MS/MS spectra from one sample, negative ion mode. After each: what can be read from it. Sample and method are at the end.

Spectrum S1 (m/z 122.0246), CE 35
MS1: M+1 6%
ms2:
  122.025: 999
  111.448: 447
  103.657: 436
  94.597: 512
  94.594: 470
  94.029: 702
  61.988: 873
Ion formula probably C6H4NO2-. Much of the strong signal is not assigned to this ion. Eluted at 3.2 min.

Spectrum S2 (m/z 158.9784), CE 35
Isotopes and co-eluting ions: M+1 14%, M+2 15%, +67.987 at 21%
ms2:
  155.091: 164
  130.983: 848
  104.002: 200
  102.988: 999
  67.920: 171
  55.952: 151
Reads as magnesium adduct ion (MgC3H3O6-). This scan alone may not settle the call. Estimated probability 0.84. Eluted at 3.2 min.

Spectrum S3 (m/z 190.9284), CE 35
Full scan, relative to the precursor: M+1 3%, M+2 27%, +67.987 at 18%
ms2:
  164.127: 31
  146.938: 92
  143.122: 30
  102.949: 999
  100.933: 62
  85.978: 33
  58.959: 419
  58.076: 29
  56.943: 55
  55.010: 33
Likely inorganic or metal-containing ion. Estimated probability 0.80. Eluted at 3.2 min.

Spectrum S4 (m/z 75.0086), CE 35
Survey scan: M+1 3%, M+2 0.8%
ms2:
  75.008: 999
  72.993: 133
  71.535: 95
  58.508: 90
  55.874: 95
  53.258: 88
Ion formula C2H3O3-; adduct and structure open. This scan alone may not settle the call. Eluted at 3.2 min.

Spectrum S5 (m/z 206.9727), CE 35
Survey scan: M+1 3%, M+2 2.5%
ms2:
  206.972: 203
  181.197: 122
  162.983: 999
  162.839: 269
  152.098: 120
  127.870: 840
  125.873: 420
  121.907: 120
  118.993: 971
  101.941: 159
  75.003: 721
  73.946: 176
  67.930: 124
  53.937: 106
Likely inorganic or metal-containing ion. Estimated probability 0.80. Eluted at 3.3 min.

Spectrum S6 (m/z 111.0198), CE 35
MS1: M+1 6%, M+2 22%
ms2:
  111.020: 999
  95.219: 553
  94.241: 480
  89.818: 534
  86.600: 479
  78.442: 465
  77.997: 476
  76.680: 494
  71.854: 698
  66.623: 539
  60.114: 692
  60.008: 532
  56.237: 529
Ion formula probably C4H3N2O2-. Possibly formed in the source. Much of the strong signal is not assigned to this ion. Eluted at 3.3 min.

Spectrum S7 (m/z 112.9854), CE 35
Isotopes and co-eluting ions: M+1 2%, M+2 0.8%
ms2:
  107.529: 21
  103.812: 20
  96.814: 30
  96.811: 26
  89.352: 22
  84.990: 21
  82.240: 23
  68.995: 999  # CF3- loss of CO2
  59.855: 20
  55.607: 22
  54.231: 19
  51.065: 20
[M-H]- of C2HF3O2; best candidate, uncertain: Trifluoroacetic acid, O=C(O)C(F)(F)F. Likely class: Carboxylic acids and derivatives. Estimated probability 0.60. Eluted at 3.3 min.
Chance of each structure for C2HF3O2 [M-H]-: Trifluoroacetic acid, O=C(O)C(F)(F)F: 0.60; other: 0.40

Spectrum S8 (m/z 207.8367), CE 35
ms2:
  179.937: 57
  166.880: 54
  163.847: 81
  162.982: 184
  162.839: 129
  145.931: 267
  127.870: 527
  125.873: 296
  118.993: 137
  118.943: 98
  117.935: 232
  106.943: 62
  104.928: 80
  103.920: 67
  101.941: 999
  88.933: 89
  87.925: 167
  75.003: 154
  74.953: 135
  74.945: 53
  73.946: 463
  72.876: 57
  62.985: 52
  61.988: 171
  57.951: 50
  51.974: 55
Likely inorganic or metal-containing ion. Estimated probability 0.80. The spectrum may be mixed. Eluted at 3.3 min.

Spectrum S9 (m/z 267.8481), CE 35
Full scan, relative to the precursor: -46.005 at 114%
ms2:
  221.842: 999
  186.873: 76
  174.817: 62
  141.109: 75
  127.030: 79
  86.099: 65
Likely inorganic or metal-containing ion. Estimated probability 0.65. Eluted at 3.3 min.

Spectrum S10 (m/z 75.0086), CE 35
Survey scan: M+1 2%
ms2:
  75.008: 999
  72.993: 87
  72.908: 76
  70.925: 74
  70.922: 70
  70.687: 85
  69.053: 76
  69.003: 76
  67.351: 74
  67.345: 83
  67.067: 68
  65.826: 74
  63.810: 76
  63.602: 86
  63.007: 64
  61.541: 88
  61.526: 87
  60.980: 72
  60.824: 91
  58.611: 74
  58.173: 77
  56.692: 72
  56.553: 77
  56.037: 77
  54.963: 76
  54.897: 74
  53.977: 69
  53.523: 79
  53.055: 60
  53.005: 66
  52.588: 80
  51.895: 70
Ion formula C2H3O3-; adduct and structure open. This scan alone may not settle the call. Eluted at 3.3 min.

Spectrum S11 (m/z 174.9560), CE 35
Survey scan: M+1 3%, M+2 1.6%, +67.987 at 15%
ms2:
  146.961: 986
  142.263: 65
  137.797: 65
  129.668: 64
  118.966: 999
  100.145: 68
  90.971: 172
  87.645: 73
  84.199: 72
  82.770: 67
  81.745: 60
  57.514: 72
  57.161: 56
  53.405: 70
Reads as calcium adduct ion (CaC3H3O6-). Estimated probability 0.89. Eluted at 3.3 min.

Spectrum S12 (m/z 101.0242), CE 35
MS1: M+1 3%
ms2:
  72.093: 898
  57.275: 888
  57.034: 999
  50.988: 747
Ion formula probably C4H5O3-. Much of the strong signal is not assigned to this ion. Eluted at 3.4 min.

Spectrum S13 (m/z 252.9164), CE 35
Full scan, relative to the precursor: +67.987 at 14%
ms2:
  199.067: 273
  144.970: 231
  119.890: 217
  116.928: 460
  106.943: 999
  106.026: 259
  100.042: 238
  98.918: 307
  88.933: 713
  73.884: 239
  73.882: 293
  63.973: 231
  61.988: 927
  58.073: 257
Likely inorganic or metal-containing ion. Estimated probability 0.80. Eluted at 3.4 min.

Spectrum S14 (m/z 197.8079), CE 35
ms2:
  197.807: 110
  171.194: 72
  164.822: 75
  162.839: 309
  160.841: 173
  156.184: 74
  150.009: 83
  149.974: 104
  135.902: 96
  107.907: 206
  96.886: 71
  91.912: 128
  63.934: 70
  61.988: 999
Likely inorganic or metal-containing ion. This scan alone may not settle the call. Estimated probability 0.78. The spectrum may be mixed. Eluted at 3.4 min.

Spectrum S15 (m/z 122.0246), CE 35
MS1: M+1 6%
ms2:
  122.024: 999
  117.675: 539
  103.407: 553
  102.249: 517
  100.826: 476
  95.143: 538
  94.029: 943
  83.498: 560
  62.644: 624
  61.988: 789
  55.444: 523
Ion formula probably C6H4NO2-. Much of the strong signal is not assigned to this ion. Eluted at 3.4 min.

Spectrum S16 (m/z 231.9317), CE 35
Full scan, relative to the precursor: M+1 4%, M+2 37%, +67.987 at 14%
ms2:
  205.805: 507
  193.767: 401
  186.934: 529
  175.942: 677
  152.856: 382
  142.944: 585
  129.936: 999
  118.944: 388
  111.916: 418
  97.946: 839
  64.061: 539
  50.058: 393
Likely inorganic or metal-containing ion. Estimated probability 0.65. Eluted at 3.4 min.

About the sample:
Source: Vibrio cholerae
Mass spectrometer: Thermo Fusion Orbitrap
Strain: N16961 background
Material: bacterial cells
Method: rp neg
Data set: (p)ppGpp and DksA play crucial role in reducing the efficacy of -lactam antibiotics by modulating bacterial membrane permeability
